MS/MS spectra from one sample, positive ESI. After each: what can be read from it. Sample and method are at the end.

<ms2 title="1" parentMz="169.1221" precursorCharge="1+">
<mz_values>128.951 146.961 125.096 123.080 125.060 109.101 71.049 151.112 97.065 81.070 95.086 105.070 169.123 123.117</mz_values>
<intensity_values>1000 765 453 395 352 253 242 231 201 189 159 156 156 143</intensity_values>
<ion>"" "" "C8H13O+ (C2H4O lost)" "C8H11O+ (C2H6O lost)" "C7H9O2+ (C3H8 lost)" "C8H13+ (C2H4O2 lost)" "C4H7O+ (C6H10O lost)" "C10H15O+ (H2O lost)" "C6H9O+ (C4H8O lost)" "C6H9+ (C4H8O2 lost)" "C7H11+ (C3H6O2 lost)" "C8H9+ (C2H8O2 lost)" "C10H17O2+ (precursor)" "C9H15+ (CH2O2 lost)"</ion>
</ms2>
C10H17O2+; most likely C10H16O2 as [M+H]+. No structure assigned. Retention 181 s.

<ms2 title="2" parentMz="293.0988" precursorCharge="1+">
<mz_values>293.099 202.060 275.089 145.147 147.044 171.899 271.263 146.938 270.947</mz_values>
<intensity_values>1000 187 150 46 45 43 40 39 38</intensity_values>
<ion>"C13H18NaO6+ (precursor)" "C10H11NaO3+•" "C13H16NaO5+ (H2O lost)" "" "C9H7O2+" "" "" "" ""</ion>
</ms2>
Ion formula probably C13H18NaO6+. Retention 139 s.

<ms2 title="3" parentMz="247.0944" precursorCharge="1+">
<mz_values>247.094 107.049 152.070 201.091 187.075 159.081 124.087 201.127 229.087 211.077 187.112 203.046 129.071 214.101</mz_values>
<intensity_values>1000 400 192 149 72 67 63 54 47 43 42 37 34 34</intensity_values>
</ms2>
Fragments with one fitting formula: 152.070 C8H10NO2+, 124.087 C6H10N3+, 107.049 C7H7O+. Retention 168 s.

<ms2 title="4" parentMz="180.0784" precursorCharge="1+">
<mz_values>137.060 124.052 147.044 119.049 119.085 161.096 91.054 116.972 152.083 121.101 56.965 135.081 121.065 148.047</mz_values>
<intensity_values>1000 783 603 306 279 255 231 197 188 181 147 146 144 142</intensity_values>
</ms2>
C8H10N3O2+; most likely C8H9N3O2 as [M+H]+. No structure assigned. Retention 157 s.

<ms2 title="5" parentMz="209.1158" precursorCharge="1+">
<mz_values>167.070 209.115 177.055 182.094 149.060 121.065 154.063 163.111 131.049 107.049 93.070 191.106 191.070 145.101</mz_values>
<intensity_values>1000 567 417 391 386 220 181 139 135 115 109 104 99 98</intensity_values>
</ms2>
Mass differences fit H2O to 191.106, C3H6 to 167.070, CH2O2 to 163.111. Fragments with one fitting formula: 163.111 C11H15O+, 145.101 C11H13+, 121.065 C8H9O+, 107.049 C7H7O+, 93.070 C7H9+. Retention 160 s.

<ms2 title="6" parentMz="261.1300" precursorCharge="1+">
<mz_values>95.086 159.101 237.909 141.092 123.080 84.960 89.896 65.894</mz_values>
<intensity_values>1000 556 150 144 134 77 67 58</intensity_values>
<ion>"C7H11+" "C8H15O3+" "" "C8H13O2+" "C8H11O+" "" "" ""</ion>
</ms2>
Ion formula probably C12H21O6+. Retention 147 s.
Chance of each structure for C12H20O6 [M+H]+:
CC(=O)OC1C(C)(CO)OC(C)C1(C)OC(C)=O, p=0.05
CC(=O)OCC1OC(C)C(OC(C)=O)C(O)C1C, p=0.04
4,7-diacetyloxy-3-methylheptanoic acid, CC(=O)OCCCC(OC(C)=O)C(C)CC(=O)O, p=0.04
other, p=0.87

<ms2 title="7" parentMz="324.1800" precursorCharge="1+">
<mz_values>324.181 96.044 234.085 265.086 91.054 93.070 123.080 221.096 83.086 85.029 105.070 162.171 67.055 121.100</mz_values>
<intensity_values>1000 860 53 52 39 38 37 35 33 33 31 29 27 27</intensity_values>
<ion>"C17H26NO5+ (precursor)" "C5H6NO+" "" "" "C7H7+" "C7H9+" "C8H11O+" "C16H13O+" "" "" "" "" "" ""</ion>
</ms2>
Ion formula probably C17H26NO5+. Retention 160 s.
Chance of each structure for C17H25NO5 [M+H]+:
CCC(=O)N(CCC(O)(CC(=O)O)C1CCCC1)c1ccco1, p=0.16
CC1(COCCCCCCOc2cccnc2C(=O)O)COC1, p=0.03
other, p=0.81

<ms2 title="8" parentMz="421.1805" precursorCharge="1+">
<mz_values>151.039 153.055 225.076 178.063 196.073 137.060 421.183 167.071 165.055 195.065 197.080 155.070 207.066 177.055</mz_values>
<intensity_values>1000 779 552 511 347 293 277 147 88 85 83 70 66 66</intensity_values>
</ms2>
Fragments with one fitting formula: 167.071 C9H11O3+, 155.070 C8H11O3+, 153.055 C8H9O3+, 137.060 C8H9O2+. Retention 197 s.

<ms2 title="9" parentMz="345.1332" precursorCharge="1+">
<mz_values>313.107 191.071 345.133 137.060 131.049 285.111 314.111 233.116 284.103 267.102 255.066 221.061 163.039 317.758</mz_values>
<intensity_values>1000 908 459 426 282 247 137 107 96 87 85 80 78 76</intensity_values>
<ion>"C18H17O5+ (CH4O lost)" "C11H11O3+" "C19H21O6+ (precursor)" "C8H9O2+" "C9H7O+" "" "" "" "" "C17H15O3+ (C2H6O3 lost)" "C15H11O4+ (C4H10O2 lost)" "" "C9H7O3+" ""</ion>
</ms2>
Ion formula probably C19H21O6+. Retention 177 s.

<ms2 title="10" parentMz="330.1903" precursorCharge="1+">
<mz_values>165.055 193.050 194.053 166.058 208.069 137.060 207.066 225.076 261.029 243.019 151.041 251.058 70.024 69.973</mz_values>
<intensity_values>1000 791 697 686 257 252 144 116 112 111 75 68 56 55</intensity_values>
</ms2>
The ion is C16H28NO6+. Much of the strong signal is not assigned to this ion. Retention 152 s.

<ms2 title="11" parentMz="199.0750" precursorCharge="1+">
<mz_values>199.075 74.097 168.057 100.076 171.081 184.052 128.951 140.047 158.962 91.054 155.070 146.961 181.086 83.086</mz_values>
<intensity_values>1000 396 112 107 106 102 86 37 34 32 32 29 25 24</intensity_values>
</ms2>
Ion formula probably C13H11O2+. Retention 153 s.

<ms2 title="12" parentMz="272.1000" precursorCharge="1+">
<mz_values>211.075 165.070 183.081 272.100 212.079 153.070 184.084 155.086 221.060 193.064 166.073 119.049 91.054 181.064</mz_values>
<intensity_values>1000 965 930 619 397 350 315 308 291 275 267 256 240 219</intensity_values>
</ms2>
Fragments with one fitting formula: 91.054 C7H7+. Commonly read as 91.054 (benzyl or tropylium), though other structures fit. Retention 199 s.

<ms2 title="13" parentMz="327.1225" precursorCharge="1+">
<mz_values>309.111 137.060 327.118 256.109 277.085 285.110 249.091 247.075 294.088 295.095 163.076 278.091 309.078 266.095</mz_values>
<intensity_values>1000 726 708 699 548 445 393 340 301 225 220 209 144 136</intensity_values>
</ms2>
No confident match or formula. Retention 183 s.

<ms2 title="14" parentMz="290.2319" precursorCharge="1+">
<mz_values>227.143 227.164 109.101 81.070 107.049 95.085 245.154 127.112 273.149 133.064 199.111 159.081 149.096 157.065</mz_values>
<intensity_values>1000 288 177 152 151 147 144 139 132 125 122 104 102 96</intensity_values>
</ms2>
Fragments with one fitting formula: 127.112 C8H15O+, 81.070 C6H9+. Retention 180 s.

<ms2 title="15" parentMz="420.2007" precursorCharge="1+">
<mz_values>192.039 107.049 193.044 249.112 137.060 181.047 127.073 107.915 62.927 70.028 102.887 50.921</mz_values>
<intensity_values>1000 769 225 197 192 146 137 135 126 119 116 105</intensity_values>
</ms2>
Fragments with one fitting formula: 137.060 C8H9O2+, 107.049 C7H7O+. Retention 185 s.

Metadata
Mass spectrometer: Q Exactive
Preparation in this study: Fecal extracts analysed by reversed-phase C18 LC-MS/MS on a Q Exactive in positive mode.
Run type: medium control
Title: ONR Primary - Rat - fecal
Keywords: ONR, Stool, metabolomics, sleep, GNPS
MassIVE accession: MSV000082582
